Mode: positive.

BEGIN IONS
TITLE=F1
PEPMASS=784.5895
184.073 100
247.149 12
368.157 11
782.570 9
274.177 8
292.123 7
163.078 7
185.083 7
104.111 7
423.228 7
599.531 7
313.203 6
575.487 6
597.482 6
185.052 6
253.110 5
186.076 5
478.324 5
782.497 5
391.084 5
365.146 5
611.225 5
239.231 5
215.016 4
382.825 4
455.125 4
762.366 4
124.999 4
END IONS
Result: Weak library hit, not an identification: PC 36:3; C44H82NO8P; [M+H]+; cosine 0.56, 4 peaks. tR 6.2 min.

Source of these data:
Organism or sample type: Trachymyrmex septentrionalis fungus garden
Instrument: maXis
Method: C18 UHPLC, maXis Q-TOF ESI
Material: fungus garden
Extract: DCM:MeOH 2:1
Project: 20180213 NSF FGA metadata MassIVE
